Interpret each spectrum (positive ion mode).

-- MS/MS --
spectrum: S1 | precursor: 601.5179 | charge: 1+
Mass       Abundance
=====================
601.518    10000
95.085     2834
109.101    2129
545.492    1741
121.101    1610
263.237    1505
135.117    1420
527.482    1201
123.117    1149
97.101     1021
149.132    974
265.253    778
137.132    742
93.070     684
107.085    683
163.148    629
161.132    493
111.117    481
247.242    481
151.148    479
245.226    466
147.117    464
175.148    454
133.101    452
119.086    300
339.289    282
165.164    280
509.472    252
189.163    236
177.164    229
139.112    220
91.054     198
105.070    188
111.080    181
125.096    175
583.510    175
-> Tentative composition C39H69O4+. Estimated probability 0.85. It comes off at 22.5 min.
Fragment ions: m/z 601.518 precursor; m/z 583.510 C39H67O3+ (loss of H2O); m/z 545.492 C36H65O3+ (loss of C3H4O); m/z 527.482 C36H63O2+ (loss of C3H6O2); m/z 509.472 C36H61O+ (loss of C3H8O3); m/z 339.289 C21H39O3+; m/z 265.253 C18H33O+; m/z 263.237 C18H31O+; m/z 247.242 C18H31+; m/z 245.226 C18H29+; m/z 189.163 C14H21+; m/z 177.164 C13H21+; m/z 175.148 C13H19+; m/z 165.164 C12H21+; m/z 163.148 C12H19+; m/z 161.132 C12H17+; m/z 151.148 C11H19+; m/z 149.132 C11H17+; m/z 147.117 C11H15+; m/z 139.112 C9H15O+; m/z 137.132 C10H17+; m/z 135.117 C10H15+; m/z 133.101 C10H13+; m/z 125.096 C8H13O+; m/z 123.117 C9H15+; m/z 121.101 C9H13+; m/z 119.086 C9H11+; m/z 111.117 C8H15+; m/z 111.080 C7H11O+; m/z 109.101 C8H13+; m/z 107.085 C8H11+; m/z 105.070 C8H9+; m/z 97.101 C7H13+; m/z 95.085 C7H11+; m/z 93.070 C7H9+; m/z 91.054 C7H7+

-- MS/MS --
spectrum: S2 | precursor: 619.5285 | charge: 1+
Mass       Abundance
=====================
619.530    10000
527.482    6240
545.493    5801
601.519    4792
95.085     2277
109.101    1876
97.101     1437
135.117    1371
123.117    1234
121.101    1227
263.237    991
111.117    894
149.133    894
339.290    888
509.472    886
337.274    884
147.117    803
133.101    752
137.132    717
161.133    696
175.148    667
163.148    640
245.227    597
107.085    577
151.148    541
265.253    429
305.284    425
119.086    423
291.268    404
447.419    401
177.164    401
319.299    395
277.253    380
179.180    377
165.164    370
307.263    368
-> Ion C39H71O5+, likely [M+H]+ of C39H70O5; structure open. Estimated probability 0.85. It comes off at 22.5 min.
Fragment ions: m/z 619.530 precursor; m/z 601.519 C39H69O4+ (loss of H2O); m/z 545.493 C36H65O3+ (loss of C3H6O2); m/z 527.482 C36H63O2+ (loss of C3H8O3); m/z 509.472 C36H61O+; m/z 447.419 C30H55O2+; m/z 339.290 C21H39O3+; m/z 337.274 C21H37O3+; m/z 319.299 C22H39O+; m/z 307.263 C20H35O2+; m/z 305.284 C21H37O+; m/z 291.268 C20H35O+; m/z 277.253 C19H33O+; m/z 265.253 C18H33O+; m/z 263.237 C18H31O+; m/z 245.227 C18H29+; m/z 179.180 C13H23+; m/z 177.164 C13H21+; m/z 175.148 C13H19+; m/z 165.164 C12H21+; m/z 163.148 C12H19+; m/z 161.133 C12H17+; m/z 151.148 C11H19+; m/z 149.133 C11H17+; m/z 147.117 C11H15+; m/z 137.132 C10H17+; m/z 135.117 C10H15+; m/z 133.101 C10H13+; m/z 123.117 C9H15+; m/z 121.101 C9H13+; m/z 119.086 C9H11+; m/z 111.117 C8H15+; m/z 109.101 C8H13+; m/z 107.085 C8H11+; m/z 97.101 C7H13+; m/z 95.085 C7H11+

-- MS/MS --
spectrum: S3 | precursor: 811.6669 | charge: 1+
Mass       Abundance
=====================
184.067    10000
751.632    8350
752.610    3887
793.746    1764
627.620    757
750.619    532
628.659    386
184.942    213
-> Tentative composition C47H92N2O6P+. A better scan would help confirm this. It comes off at 22.6 min.

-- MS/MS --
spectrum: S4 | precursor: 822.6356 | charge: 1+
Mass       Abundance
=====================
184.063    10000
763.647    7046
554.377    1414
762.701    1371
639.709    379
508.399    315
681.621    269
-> Tentative composition C48H89NO7P+. A better scan would help confirm this. It comes off at 22.6 min.

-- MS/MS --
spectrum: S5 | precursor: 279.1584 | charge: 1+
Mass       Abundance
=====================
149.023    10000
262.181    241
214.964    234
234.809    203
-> Ion C16H23O4+, likely [M+H]+ of C16H22O4; structure open. Estimated probability 0.88. It comes off at 22.6 min.
Structure candidates for C16H22O4 [M+H]+, most likely first: 29% Diisobutyl phthalate, CC(C)COC(=O)c1ccccc1C(=O)OCC(C)C; 8% Dibutyl phthalate, CCCCOC(=O)c1ccccc1C(=O)OCCCC; 6% Octyl hydrogen phthalate, CCCCCCCCOC(=O)c1ccccc1C(=O)O; 57% not listed
Fragment ions: m/z 149.023 C8H5O3+

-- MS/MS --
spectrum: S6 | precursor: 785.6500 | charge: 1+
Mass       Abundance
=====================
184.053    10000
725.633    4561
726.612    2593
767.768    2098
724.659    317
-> Tentative composition C45H90N2O6P+. It comes off at 22.6 min.

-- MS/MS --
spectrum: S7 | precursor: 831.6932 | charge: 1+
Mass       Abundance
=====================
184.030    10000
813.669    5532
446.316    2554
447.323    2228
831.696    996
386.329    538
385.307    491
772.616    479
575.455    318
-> Tentative composition C47H96N2O7P+. A better scan would help confirm this. It comes off at 22.7 min.

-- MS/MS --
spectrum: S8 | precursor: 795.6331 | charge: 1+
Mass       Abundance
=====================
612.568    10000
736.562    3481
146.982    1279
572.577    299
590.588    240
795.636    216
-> Ion C44H89N2NaO6P+, likely [M+Na]+ of C44H89N2O6P; structure open. Likely class: Sphingolipids. Estimated probability 0.76. It comes off at 22.7 min.
Fragment ions: m/z 795.636 precursor; m/z 736.562 C41H80NNaO6P+ (loss of C3H9N); m/z 146.982 C2H5NaO4P+

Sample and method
Species: Homo sapiens
Instrument: LTQ Velos ETD
Study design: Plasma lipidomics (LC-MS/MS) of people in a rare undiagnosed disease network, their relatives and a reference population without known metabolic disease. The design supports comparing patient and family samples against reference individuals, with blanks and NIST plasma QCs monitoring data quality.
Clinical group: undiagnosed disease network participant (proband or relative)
Method: LC-MS/MS lipidomics positive mode
Material: blood plasma
Data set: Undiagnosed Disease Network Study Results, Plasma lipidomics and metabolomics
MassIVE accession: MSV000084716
